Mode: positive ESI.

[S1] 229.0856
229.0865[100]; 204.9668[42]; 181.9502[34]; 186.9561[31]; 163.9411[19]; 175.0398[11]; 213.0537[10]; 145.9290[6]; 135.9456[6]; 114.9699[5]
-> C14H13O3+; most likely C14H12O3 as [M+H]+. No structure assigned. Much of the strong signal is not assigned to this ion. RT 891 s.

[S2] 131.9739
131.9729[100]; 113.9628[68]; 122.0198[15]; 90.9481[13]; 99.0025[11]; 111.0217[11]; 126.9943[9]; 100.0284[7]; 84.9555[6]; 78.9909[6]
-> Likely iron adduct ion: FeC2H6NO2+. RT 887 s.

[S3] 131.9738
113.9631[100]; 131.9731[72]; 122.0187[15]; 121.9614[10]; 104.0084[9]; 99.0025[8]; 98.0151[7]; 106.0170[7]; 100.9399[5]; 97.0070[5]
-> Likely inorganic or metal-containing ion. RT 886 s.

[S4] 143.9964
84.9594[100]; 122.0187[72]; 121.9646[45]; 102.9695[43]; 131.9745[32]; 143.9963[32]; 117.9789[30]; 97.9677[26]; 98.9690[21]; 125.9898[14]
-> Likely inorganic or metal-containing ion. RT 886 s.

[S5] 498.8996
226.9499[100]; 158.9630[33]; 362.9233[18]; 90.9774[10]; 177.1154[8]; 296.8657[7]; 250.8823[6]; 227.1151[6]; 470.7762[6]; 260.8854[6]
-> Likely inorganic or metal-containing ion. This scan alone may not settle the call. RT 878 s.

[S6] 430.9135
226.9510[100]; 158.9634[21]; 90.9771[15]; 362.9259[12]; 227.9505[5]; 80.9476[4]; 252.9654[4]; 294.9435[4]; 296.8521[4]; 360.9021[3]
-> Likely inorganic or metal-containing ion. RT 878 s.

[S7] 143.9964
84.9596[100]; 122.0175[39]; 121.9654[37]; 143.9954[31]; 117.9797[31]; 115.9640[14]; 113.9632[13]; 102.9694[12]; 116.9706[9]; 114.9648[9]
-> Likely inorganic or metal-containing ion. This scan alone may not settle the call. RT 885 s.

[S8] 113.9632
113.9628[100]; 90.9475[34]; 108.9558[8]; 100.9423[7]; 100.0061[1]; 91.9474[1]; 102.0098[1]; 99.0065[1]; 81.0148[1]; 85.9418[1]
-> Likely inorganic or metal-containing ion. RT 888 s.

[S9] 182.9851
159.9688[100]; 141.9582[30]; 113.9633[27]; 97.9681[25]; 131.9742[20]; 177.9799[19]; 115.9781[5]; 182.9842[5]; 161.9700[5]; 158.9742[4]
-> Likely inorganic or metal-containing ion. RT 886 s.

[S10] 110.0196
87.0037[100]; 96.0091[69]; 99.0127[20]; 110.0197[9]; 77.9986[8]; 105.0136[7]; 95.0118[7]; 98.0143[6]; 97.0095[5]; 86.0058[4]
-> Likely magnesium adduct ion: MgC2H7O2Na+. RT 888 s.

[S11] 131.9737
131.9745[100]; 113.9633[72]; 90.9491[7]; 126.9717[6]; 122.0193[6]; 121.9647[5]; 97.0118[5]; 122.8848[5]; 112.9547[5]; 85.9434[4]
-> Likely inorganic or metal-containing ion. RT 888 s.

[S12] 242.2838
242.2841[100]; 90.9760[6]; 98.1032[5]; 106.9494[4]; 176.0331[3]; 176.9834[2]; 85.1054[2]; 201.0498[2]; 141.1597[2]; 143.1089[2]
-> Ion formula probably C16H36N+. RT 878 s.

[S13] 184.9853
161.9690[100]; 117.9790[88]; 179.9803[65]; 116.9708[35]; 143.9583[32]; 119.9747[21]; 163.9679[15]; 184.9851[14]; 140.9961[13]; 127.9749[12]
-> Likely inorganic or metal-containing ion. RT 881 s.

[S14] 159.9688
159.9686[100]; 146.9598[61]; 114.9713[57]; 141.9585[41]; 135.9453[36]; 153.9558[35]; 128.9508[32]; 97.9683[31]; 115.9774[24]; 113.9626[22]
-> Likely inorganic or metal-containing ion. RT 887 s.

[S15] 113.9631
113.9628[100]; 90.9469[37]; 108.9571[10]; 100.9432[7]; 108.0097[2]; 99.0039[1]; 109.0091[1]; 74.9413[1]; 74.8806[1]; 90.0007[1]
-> Likely inorganic or metal-containing ion. RT 887 s.

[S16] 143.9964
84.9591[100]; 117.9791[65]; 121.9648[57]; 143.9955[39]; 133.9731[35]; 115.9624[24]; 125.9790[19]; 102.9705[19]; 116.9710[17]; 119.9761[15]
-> Likely inorganic or metal-containing ion. RT 882 s.

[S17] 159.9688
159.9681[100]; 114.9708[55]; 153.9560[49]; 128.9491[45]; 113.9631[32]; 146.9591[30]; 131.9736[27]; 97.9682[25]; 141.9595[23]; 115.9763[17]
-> Likely inorganic or metal-containing ion. RT 889 s.

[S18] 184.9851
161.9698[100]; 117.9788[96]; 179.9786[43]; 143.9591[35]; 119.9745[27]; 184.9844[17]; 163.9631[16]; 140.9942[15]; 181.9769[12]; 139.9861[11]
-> Likely inorganic or metal-containing ion. RT 879 s.

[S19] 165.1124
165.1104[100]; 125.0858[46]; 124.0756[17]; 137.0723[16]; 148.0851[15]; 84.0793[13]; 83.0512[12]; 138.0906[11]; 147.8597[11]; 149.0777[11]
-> Precursor loses NH3 to 148.0851. Low-mass fragments fit 84.0793 C5H10N+. Often a marker: 84.0793 (lysine or pipecolate immonium); isomers are possible. RT 877 s.

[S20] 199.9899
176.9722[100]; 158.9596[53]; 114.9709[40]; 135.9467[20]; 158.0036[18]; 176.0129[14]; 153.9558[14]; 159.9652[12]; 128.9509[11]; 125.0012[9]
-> Likely inorganic or metal-containing ion. RT 892 s.

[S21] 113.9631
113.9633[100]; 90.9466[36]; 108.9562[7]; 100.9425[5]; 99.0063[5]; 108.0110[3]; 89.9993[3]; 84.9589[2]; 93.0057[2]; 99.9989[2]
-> Likely inorganic or metal-containing ion. RT 885 s.

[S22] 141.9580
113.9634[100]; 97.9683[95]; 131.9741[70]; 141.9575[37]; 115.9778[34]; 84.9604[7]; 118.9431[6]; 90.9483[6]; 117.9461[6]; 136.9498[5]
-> Likely inorganic or metal-containing ion. RT 887 s.

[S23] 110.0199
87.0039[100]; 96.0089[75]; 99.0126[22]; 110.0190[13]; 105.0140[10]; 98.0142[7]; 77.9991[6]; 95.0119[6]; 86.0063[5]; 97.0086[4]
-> Likely magnesium adduct ion: MgC2H7O2Na+. This scan alone may not settle the call. RT 887 s.

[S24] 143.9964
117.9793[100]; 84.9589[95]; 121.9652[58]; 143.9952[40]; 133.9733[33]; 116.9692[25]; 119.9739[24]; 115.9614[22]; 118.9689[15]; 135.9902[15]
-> Likely inorganic or metal-containing ion. RT 882 s.

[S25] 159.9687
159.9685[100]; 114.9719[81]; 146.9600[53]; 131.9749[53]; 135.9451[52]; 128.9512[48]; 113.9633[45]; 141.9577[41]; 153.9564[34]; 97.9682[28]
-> Likely inorganic or metal-containing ion. RT 886 s.

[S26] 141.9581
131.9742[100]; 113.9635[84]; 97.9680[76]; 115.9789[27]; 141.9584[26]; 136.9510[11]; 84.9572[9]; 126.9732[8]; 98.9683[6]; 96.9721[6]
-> Likely inorganic or metal-containing ion. RT 889 s.

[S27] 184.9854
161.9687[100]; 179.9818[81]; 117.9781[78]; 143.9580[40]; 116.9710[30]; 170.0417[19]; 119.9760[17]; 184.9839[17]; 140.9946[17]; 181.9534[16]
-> Likely inorganic or metal-containing ion. RT 883 s.

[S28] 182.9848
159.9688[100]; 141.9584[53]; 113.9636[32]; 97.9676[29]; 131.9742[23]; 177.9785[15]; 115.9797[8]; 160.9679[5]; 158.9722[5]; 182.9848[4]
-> Likely inorganic or metal-containing ion. RT 887 s.

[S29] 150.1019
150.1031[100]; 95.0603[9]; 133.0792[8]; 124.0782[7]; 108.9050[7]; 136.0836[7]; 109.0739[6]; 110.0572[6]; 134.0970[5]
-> Ion formula probably C8H12N3+. This scan alone may not settle the call. RT 877 s.

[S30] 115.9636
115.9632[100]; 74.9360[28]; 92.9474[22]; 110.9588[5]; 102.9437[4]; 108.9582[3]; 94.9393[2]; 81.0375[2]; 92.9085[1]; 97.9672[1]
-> Likely inorganic or metal-containing ion. RT 881 s.

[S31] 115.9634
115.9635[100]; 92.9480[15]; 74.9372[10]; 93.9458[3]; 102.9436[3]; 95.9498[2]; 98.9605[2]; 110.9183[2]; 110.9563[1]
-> Likely inorganic or metal-containing ion. RT 879 s.

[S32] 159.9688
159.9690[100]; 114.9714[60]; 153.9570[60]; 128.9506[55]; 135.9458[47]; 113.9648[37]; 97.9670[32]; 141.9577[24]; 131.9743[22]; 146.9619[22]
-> Likely inorganic or metal-containing ion. RT 888 s.

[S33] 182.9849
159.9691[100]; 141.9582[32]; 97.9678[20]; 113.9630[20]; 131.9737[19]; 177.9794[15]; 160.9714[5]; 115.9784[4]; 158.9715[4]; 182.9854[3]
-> Likely inorganic or metal-containing ion. RT 888 s.

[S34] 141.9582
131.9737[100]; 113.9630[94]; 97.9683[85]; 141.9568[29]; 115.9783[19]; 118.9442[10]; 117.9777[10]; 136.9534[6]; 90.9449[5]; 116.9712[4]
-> Likely inorganic or metal-containing ion. RT 890 s.

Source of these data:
Organism: Citrus sinensis
MS platform: maXis 4G
Study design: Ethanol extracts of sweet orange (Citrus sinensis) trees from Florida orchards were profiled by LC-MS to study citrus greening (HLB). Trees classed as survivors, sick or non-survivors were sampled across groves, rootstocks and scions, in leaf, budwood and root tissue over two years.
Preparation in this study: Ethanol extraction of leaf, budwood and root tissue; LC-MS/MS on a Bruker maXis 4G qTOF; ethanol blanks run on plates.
Sample metadata: extract: ethanol
Dataset: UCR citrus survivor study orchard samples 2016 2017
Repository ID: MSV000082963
